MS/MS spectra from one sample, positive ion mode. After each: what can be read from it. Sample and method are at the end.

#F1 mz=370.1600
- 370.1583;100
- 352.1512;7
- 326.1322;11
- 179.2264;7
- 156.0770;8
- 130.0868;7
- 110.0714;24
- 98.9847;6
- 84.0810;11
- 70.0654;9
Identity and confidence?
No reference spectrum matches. Formula: undetermined. By mass alone: 156.0770 C6H10N3O2+, 130.0868 C6H12NO2+, 110.0714 C5H8N3+, 84.0810 C5H10N+, 70.0654 C4H8N+. Elutes at 0.4 min.

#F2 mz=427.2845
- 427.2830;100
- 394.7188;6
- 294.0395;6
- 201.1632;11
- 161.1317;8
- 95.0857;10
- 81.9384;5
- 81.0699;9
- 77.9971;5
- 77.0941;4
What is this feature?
Best ion formula, uncertain: C27H39O4+. A better scan would help confirm this. Elutes at 6.0 min.
Assigned peaks: 427.2830 C27H39O4+ precursor | 201.1632 C15H21+ | 161.1317 C12H17+ | 95.0857 C7H11+ | 81.0699 C6H9+

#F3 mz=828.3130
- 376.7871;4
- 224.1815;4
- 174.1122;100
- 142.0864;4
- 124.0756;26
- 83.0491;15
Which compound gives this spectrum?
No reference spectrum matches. Formula: undetermined. By mass alone: 174.1122 C8H16NO3+, 124.0756 C7H10NO+, 83.0491 C5H7O+. Elutes at 2.0 min.

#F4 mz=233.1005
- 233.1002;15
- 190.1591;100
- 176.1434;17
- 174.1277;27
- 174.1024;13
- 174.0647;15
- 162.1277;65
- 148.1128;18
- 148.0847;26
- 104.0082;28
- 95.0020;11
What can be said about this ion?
Best ion formula, uncertain: C9H14N4NaO2+. Another ion of the same compound would help confirm this. Elutes at 11.7 min.

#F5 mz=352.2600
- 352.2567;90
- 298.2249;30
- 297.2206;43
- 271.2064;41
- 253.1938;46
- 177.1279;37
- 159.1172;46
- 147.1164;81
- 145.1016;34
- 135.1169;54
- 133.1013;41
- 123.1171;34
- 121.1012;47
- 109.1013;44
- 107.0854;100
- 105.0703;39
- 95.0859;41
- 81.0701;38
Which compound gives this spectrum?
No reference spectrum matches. Tentative formulas, best first: C19H34N3O3+, score 0.08. By mass alone: 159.1172 C12H15+, 147.1164 C11H15+, 145.1016 C11H13+, 135.1169 C10H15+, 133.1013 C10H13+, 123.1171 C9H15+, 121.1012 C9H13+, 109.1013 C8H13+, 107.0854 C8H11+, 105.0703 C8H9+, 95.0859 C7H11+, 81.0701 C6H9+. Elutes at 3.3 min.

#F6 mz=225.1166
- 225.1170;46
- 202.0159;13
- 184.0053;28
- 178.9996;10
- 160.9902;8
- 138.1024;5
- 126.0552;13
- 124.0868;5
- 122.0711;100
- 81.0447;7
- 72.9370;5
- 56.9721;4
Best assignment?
C10H17N4S+; most likely C10H16N4S as [M+H]+. No structure assigned. A better scan would help confirm this. Elutes at 1.1 min.
Assigned peaks: 225.1170 C10H17N4S+ precursor | 138.1024 C7H12N3+ (C3H5NS lost) | 124.0868 C6H10N3+ | 122.0711 C6H8N3+ | 81.0447 C4H5N2+

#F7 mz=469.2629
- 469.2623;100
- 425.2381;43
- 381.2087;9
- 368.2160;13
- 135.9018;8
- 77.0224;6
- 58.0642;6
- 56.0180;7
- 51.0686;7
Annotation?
Composition C20H38N4NaO7+; not identified further. Another ion of the same compound would help confirm this. Elutes at 2.5 min.

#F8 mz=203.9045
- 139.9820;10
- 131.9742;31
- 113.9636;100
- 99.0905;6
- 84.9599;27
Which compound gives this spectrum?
Likely inorganic or metal-containing ion. Elutes at 12.2 min.

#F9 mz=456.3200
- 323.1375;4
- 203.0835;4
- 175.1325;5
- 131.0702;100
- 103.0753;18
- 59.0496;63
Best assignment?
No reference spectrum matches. Formula: undetermined. By mass alone: 131.0702 C6H11O3+, 103.0753 C5H11O2+, 59.0496 C3H7O+. Elutes at 4.3 min.

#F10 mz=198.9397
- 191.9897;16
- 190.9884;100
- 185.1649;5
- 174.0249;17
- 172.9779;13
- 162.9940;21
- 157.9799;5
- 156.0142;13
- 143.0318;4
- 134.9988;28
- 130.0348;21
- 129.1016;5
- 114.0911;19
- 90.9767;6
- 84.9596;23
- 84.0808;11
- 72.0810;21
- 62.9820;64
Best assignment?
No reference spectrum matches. Formula: undetermined. Elutes at 0.2 min.

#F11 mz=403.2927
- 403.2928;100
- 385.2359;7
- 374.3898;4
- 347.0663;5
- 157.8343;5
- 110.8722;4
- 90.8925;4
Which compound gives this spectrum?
Composition C22H40N2NaO3+; not identified further. Another ion of the same compound would help confirm this. Elutes at 4.2 min.

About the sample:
Species: Rattus norvegicus
Instrument: Q Exactive
Method: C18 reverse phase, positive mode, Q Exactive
Setting: site NY
Extract: 50% MeOH
Material: cecum
Dataset: CMI - SEED - Cecum Metabolomics
